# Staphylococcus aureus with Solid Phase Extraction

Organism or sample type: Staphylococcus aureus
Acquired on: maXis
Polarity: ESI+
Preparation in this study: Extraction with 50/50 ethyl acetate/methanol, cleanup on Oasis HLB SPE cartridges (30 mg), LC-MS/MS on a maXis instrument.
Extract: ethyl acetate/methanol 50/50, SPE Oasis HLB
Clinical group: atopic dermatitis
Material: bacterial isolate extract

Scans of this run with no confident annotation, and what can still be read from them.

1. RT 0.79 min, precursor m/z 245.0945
120.085 = 15.8 = C5H14NS+
181.097 = 100.0 = C9H13N2O2+
182.100 = 13.8
194.989 = 8.9
195.969 = 8.0
200.992 = 7.8
227.096 = 7.4
245.094 = 68.5 = precursor
Call: Tentatively Cyclo(L-Pro-OMet), C[S+]([O-])CCC1NC(=O)C2CCCN2C1=O or a related isomer (C10H16N2O3S, [M+H]+).
Possible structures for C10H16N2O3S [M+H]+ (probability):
  Cyclo(L-Pro-OMet), C[S+]([O-])CCC1NC(=O)C2CCCN2C1=O: 0.58
  not listed: 0.42

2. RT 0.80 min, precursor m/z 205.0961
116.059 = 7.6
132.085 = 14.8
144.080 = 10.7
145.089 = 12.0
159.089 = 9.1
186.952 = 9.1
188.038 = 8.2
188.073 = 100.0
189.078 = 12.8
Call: Ion formula C11H13N2O2+; adduct and structure open. This scan alone may not settle the call.

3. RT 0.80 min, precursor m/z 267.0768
151.976 = 12.4 = C4H3NNaO2S+
179.089 = 11.8
198.948 = 15.5
203.073 = 6.8
245.962 = 14.0
267.075 = 100.0 = precursor
Call: Ion formula C10H16N2NaO3S+; adduct and structure open. Likely class: Carboxylic acids and derivatives. This ion alone may not settle the call.

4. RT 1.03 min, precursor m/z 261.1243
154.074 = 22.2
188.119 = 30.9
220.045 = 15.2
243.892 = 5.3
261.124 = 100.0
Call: Likely formula C14H16N2O3 ([M+H]+, ion C14H17N2O3+). This scan alone may not settle the call.
Possible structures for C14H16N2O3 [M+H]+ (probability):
  cyclo(tyrosyl-prolyl), O=C1NC(Cc2ccc(O)cc2)C(=O)N2CCCC12: 0.39
  O=C1NC(C2CC2)C(=O)NC1Cc1ccc(O)cc1: 0.05
  not listed: 0.56

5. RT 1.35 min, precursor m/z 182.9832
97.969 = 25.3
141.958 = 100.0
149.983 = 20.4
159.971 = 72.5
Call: Likely inorganic or metal-containing ion. This scan alone may not settle the call.

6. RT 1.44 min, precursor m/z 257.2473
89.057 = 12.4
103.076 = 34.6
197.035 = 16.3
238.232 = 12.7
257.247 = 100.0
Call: [M+H]+ of C16H32O2; probably Ethyl myristate, CCCCCCCCCCCCCC(=O)OCC or a near isomer.

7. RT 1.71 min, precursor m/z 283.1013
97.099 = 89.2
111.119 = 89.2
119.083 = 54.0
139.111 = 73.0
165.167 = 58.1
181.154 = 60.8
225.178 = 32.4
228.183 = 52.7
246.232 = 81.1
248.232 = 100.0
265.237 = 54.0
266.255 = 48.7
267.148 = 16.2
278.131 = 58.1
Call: Best ion formula, uncertain: C14H16N2NaO3+. This ion alone may not settle the call. Some main peaks are unassigned, so the spectrum may be mixed.

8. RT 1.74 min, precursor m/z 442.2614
213.087 = 7.8 = C9H13N2O4+
227.107 = 7.4 = C15H15O2+
228.111 = 5.3 = C13H14N3O+
230.114 = 100.0
231.109 = 15.4
232.114 = 7.8
278.122 = 10.0
326.176 = 8.4
333.053 = 4.5
342.893 = 5.7
348.181 = 7.0
415.245 = 4.1
442.267 = 18.8 = precursor
Call: Likely formula C20H35N5O6 ([M+H]+, ion C20H36N5O6+). This scan alone may not settle the call.
Possible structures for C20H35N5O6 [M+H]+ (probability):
  CCC(C)C(N)C(=O)NC(C(=O)N1CCCC1C(=O)NC(CC(N)=O)C(=O)O)C(C)C (in silico): 0.08
  CC(C)CC(N)C(=O)NC(C(=O)N1CCCC1C(=O)NC(CC(N)=O)C(=O)O)C(C)C (in silico): 0.04
  not listed: 0.88
